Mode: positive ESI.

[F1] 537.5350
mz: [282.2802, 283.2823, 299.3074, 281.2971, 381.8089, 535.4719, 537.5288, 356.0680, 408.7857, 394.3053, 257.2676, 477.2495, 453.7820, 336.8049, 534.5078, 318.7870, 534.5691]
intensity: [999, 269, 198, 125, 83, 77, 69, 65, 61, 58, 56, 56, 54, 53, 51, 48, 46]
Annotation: [M+H]+ of C34H68N2O2; a weak lead is N-[2-(hexadecanoylamino)ethyl]hexadecanamide, CCCCCCCCCCCCCCCC(=O)NCCNC(=O)CCCCCCCCCCCCCCC or something close to it. Observed at 610 s.
Ranked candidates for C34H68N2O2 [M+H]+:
N-[2-(hexadecanoylamino)ethyl]hexadecanamide, CCCCCCCCCCCCCCCC(=O)NCCNC(=O)CCCCCCCCCCCCCCC, p=0.62
something else, p=0.38
Annotated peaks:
m/z 282.2802 C18H36NO+
m/z 299.3074 C18H39N2O+

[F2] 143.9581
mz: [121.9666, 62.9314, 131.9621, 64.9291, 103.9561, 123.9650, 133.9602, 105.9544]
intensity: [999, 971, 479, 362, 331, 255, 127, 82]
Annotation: Reads as inorganic or metal-containing ion. Observed at 638 s.

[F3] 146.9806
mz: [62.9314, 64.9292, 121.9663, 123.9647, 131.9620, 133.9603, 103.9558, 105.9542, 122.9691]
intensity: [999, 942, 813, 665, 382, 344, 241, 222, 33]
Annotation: Reads as inorganic or metal-containing ion. Observed at 578 s.

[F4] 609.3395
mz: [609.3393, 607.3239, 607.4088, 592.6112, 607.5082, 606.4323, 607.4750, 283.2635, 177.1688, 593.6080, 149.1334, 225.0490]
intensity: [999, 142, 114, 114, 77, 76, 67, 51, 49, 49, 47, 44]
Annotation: Ion formula probably C34H50NaO8+. Observed at 617 s.

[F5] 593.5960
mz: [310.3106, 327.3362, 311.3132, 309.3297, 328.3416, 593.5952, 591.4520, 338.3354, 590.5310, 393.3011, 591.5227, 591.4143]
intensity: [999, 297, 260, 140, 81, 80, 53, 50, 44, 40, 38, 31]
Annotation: Ion formula probably C38H77N2O2+. This spectrum alone may not be enough to confirm it. Observed at 632 s.
Ranked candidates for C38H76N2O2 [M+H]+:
CCCCCCCCCCCCCCCCCC(=O)NCCNC(=O)CCCCCCCCCCCCCCCCC, p=0.39
something else, p=0.61
Annotated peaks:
m/z 310.3106 C20H40NO+
m/z 327.3362 C20H43N2O+
m/z 593.5952 C38H77N2O2+ precursor

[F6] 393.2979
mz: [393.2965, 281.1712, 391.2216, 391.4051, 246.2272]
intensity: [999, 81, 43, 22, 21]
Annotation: Ion formula probably C22H42NaO4+. Observed at 581 s.

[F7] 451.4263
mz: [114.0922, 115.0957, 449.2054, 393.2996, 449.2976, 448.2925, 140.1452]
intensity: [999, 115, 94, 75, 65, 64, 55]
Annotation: Formula candidates: C28H55N2O2+, score 0.27. Observed at 605 s.

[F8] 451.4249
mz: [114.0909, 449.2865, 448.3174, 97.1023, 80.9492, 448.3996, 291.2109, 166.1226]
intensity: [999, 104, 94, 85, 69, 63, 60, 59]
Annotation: Likely formula C28H54N2O2 ([M+H]+, ion C28H55N2O2+). Observed at 588 s.
Annotated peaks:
m/z 114.0909 C6H12NO+
m/z 166.1226 C10H16NO+

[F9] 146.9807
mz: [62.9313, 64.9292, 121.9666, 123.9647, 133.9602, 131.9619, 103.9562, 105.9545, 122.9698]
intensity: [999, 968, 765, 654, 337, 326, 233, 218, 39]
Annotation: Reads as inorganic or metal-containing ion. Observed at 607 s.

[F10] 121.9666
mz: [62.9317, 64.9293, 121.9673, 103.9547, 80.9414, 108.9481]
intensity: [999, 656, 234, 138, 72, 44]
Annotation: Reads as inorganic or metal-containing ion. Observed at 620 s.

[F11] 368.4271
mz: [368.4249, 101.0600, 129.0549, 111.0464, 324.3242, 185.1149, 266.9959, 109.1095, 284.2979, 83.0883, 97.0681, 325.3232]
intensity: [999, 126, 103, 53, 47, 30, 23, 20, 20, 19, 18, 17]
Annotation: Not annotated. Observed at 574 s.

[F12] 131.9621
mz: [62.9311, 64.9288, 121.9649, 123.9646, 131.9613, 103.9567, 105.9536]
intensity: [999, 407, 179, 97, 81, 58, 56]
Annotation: Reads as inorganic or metal-containing ion. Observed at 602 s.

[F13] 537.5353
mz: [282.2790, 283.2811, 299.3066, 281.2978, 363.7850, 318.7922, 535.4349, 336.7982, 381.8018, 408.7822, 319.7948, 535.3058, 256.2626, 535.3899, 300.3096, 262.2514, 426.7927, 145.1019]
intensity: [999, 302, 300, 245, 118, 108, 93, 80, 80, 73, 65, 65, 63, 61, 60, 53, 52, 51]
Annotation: [M+H]+ of C34H68N2O2; a weak lead is N-[2-(hexadecanoylamino)ethyl]hexadecanamide, CCCCCCCCCCCCCCCC(=O)NCCNC(=O)CCCCCCCCCCCCCCC or something close to it. Observed at 615 s.
Ranked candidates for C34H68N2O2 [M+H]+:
N-[2-(hexadecanoylamino)ethyl]hexadecanamide, CCCCCCCCCCCCCCCC(=O)NCCNC(=O)CCCCCCCCCCCCCCC, p=0.64
something else, p=0.36
Annotated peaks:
m/z 145.1019 C11H13+
m/z 256.2626 C16H34NO+
m/z 282.2790 C18H36NO+
m/z 299.3066 C18H39N2O+

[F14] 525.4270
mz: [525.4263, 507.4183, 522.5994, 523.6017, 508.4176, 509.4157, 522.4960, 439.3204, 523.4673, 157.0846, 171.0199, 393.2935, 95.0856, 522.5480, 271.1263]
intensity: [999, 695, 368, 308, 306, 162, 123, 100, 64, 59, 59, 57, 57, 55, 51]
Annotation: Neutral losses: H2O to 507.4183. Observed at 593 s.

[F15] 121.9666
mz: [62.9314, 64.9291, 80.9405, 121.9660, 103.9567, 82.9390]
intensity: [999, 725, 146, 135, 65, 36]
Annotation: Reads as inorganic or metal-containing ion. Observed at 589 s.

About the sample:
Organism or sample type: Acinonyx jubatus
Mass spectrometer: maXis
This injection: run type: standard
Study: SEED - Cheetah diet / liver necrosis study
